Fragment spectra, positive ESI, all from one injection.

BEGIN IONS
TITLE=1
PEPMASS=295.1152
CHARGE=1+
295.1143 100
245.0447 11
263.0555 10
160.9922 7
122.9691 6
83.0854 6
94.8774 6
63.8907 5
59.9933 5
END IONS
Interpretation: Best ion formula, uncertain: C13H20NaO6+. This ion alone may not settle the call. Retention 42 s.

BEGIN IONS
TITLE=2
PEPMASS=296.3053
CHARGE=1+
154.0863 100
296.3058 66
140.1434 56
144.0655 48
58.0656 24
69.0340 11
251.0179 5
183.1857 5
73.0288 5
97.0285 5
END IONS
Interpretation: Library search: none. No formula scored well. Low-mass fragments fit 140.1434 C9H18N+, 69.0340 C4H5O+, 58.0656 C3H8N+. Retention 22 s.

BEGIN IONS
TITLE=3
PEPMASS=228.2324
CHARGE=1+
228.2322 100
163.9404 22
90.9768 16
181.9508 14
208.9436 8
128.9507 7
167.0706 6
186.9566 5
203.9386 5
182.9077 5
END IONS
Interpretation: Likely inorganic or metal-containing ion. Estimated probability 0.80. Retention 8 s.

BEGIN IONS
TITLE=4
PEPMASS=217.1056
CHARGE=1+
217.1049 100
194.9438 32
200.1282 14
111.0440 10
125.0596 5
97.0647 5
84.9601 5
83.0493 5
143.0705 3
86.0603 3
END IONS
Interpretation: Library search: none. No formula scored well. Low-mass fragments fit 143.0705 C7H11O3+, 86.0603 C4H8NO+, 83.0493 C5H7O+. Retention 35 s.

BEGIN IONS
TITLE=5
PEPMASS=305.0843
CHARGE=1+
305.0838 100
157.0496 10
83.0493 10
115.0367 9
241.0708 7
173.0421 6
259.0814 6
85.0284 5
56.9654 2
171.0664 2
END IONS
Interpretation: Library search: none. No formula scored well. Neutral losses: C5H8O4 to 173.0421. Low-mass fragments fit 85.0284 C4H5O2+, 83.0493 C5H7O+. Retention 21 s.

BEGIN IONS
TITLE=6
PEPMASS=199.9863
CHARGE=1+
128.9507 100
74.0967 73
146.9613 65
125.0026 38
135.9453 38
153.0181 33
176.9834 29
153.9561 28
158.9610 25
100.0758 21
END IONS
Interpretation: Likely inorganic or metal-containing ion. Estimated probability 0.80. Retention 42 s.

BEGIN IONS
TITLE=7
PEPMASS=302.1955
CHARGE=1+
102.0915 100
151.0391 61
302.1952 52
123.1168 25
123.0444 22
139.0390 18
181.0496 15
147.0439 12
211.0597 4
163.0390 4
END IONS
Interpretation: Tentatively CC1(C)CC(OC(=O)CCC(=O)O)CC(C)(C)N1CCO (C15H27NO5, [M+H]+). Estimated probability 0.69. Retention 43 s.
Candidates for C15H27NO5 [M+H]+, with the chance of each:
0.69 CC1(C)CC(OC(=O)CCC(=O)O)CC(C)(C)N1CCO
0.31 none of these

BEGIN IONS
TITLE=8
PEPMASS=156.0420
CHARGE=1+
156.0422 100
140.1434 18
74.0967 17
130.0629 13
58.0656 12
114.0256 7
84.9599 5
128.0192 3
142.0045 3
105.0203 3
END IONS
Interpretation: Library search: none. No formula scored well. Neutral losses: H3PO4 to 58.0656. Low-mass fragments fit 58.0656 C3H8N+. Retention 15 s.

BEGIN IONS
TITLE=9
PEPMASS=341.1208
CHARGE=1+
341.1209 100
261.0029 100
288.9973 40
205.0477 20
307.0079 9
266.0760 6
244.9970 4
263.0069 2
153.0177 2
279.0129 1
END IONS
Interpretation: Composition C14H22NaO8+; not identified further. A better scan would help confirm this. Much of the strong signal is not assigned to this ion. Retention 30 s.

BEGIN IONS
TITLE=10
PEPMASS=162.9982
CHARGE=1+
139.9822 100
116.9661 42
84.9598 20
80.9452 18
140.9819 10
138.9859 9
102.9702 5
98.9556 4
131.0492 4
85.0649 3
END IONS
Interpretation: Likely inorganic or metal-containing ion. Estimated probability 0.80. Retention 34 s.

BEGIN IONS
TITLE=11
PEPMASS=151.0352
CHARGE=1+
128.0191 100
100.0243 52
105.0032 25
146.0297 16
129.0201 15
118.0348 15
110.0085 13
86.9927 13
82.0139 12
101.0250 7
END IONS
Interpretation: Probably not a sample metabolite as such: magnesium adduct ion, MgC5H7N2O2+. Estimated probability 0.79. Retention 14 s.

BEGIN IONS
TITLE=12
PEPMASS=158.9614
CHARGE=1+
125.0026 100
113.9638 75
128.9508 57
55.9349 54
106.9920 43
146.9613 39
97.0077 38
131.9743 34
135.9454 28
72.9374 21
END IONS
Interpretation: Likely inorganic or metal-containing ion. Estimated probability 0.80. Retention 36 s.

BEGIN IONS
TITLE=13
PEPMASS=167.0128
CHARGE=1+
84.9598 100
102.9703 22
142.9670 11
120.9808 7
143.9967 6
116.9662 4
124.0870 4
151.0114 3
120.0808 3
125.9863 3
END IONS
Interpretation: Probably not a sample metabolite as such: calcium adduct ion, CaC5H7N2O2+. Estimated probability 0.86. Retention 6 s.

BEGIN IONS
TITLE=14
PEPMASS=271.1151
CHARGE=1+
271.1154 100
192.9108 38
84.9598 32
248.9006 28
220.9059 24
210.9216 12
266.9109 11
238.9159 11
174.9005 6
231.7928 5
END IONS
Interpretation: Likely inorganic or metal-containing ion. Estimated probability 0.80. Retention 47 s.

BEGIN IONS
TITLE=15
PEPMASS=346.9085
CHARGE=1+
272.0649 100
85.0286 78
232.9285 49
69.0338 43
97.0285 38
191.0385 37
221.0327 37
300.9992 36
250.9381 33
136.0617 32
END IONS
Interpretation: Likely inorganic or metal-containing ion. A better scan would help confirm this. Estimated probability 0.76. Retention 16 s.

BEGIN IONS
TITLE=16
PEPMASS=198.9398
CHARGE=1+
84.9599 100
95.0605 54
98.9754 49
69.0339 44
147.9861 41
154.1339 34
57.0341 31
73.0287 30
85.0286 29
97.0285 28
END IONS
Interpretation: Likely inorganic or metal-containing ion. A better scan would help confirm this. Estimated probability 0.78. Retention 16 s.

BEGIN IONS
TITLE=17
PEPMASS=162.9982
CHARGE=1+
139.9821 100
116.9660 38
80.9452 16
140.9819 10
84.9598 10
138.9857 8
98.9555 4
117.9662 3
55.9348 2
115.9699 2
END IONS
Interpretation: Likely inorganic or metal-containing ion. Estimated probability 0.80. Retention 6 s.

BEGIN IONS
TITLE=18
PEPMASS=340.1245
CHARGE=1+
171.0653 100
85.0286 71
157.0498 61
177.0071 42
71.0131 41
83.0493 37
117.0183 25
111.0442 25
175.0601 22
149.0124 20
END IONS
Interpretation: Ion C12H22NO10+, likely [M+NH4]+ of C12H18O10; structure open. Estimated probability 0.74. Retention 18 s.
Candidates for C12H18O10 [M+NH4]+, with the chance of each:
0.17 Lepidimoic acid, CC1OC(O)C(OC2OC(C(=O)O)=CC(O)C2O)C(O)C1O
0.03 CC(O)C(O)C(O)C(C=O)OC1OC(C(=O)O)=CC(O)C1O
0.80 none of these

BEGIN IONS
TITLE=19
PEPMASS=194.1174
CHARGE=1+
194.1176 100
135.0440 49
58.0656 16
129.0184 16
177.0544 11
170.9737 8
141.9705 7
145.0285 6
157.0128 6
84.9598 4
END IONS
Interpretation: Ion C11H16NO2+, likely [M+H]+ of C11H15NO2; structure open. Estimated probability 0.86. Retention 24 s.

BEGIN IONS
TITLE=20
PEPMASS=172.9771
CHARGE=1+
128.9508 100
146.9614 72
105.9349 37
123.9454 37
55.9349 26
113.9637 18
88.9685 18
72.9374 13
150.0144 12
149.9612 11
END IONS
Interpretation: Likely inorganic or metal-containing ion. Estimated probability 0.80. Retention 23 s.

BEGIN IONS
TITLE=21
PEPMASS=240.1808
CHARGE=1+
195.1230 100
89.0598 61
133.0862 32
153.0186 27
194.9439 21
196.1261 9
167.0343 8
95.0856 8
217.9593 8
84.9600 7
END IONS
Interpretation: Best ion formula, uncertain: C10H26NO5+. The call may need more than this one scan. Estimated probability 0.53. Retention 36 s.
Candidates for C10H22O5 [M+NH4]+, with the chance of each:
0.23 3,6,9,12-Tetraoxatetradecan-1-ol, CCOCCOCCOCCOCCO
0.77 none of these

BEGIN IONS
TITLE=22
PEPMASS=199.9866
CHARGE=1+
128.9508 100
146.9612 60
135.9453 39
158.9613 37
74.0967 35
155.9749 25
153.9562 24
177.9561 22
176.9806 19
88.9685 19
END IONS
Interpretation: Likely inorganic or metal-containing ion. Estimated probability 0.80. Retention 5 s.

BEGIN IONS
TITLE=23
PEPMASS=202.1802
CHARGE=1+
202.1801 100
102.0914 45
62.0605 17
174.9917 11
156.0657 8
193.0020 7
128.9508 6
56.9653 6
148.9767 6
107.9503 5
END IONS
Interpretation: Ion C11H24NO2+, likely [M+H]+ of C11H23NO2; structure open. Estimated probability 0.81. Retention 23 s.
Candidates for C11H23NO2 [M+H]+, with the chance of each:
0.43 4-Hydroxy-1-(2-hydroxyethyl)-2,2,6,6-tetramethylpiperidine, CC1(C)CC(O)CC(C)(C)N1CCO
0.57 none of these

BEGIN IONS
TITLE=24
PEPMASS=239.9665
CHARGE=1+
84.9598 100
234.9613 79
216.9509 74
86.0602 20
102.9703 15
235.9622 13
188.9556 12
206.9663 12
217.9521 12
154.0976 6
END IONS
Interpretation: Likely inorganic or metal-containing ion. Estimated probability 0.80. Retention 15 s.

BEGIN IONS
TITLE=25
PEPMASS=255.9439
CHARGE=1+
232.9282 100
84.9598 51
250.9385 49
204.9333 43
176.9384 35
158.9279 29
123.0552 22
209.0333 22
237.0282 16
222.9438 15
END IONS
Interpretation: Likely inorganic or metal-containing ion. Estimated probability 0.80. Retention 15 s.

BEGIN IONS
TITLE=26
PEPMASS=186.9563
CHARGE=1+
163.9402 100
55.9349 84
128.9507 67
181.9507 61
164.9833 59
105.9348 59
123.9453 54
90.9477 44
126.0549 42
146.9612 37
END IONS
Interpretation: Likely inorganic or metal-containing ion. Estimated probability 0.80. Retention 5 s.

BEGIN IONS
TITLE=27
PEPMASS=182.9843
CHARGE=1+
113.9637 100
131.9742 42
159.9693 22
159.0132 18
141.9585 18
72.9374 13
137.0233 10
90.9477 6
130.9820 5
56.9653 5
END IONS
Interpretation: Likely inorganic or metal-containing ion. Estimated probability 0.80. Retention 26 s.

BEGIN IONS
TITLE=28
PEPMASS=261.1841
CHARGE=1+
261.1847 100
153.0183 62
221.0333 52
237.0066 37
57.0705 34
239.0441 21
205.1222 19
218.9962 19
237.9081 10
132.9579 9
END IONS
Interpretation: Best ion formula, uncertain: C17H25O2+. A better scan would help confirm this. Much of the strong signal is not assigned to this ion. Retention 39 s.

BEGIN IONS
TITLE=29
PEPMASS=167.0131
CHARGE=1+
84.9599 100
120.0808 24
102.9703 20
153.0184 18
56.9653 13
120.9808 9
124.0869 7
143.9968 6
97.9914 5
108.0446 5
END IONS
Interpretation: Probably not a sample metabolite as such: calcium adduct ion, CaC5H7N2O2+. Estimated probability 0.86. Retention 32 s.

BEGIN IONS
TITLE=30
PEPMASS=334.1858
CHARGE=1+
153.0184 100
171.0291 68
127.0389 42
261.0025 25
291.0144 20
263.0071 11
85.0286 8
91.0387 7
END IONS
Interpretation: Best ion formula, uncertain: C15H28NO7+. Estimated probability 0.51. Retention 27 s.

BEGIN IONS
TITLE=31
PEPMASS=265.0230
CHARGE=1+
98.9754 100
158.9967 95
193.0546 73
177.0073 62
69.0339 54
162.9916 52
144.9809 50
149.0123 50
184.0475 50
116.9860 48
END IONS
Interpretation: Probably not a sample metabolite as such: calcium adduct ion, CaC7H13O8+. A better scan would help confirm this. Estimated probability 0.95. Retention 18 s.

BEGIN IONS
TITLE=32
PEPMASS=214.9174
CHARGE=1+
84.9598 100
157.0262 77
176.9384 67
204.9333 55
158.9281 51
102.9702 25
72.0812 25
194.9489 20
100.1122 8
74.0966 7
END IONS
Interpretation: Likely inorganic or metal-containing ion. Estimated probability 0.80. Retention 7 s.

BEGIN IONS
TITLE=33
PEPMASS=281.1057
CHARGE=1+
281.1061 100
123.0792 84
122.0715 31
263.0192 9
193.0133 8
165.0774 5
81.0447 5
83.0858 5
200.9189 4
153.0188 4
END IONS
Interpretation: Tentatively Cc1ncc(Cn2c(C)c(CCO)sc2=O)c(N)n1 (C12H16N4O2S, [M+H]+). Estimated probability 0.64. Retention 37 s.
Candidates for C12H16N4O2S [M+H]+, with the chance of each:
0.64 Cc1ncc(Cn2c(C)c(CCO)sc2=O)c(N)n1
0.36 none of these

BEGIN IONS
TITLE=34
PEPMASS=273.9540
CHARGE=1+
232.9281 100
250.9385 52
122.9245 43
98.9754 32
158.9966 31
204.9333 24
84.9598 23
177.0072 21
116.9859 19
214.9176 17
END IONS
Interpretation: Likely inorganic or metal-containing ion. Estimated probability 0.65. Retention 15 s.

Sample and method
Sample origin: Mus musculus
Mass spectrometer: Q Exactive
Study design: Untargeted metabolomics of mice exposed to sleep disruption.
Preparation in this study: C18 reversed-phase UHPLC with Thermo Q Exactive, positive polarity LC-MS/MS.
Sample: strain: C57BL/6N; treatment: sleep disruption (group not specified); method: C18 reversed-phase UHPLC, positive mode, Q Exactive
Dataset: ONR MouseStudy
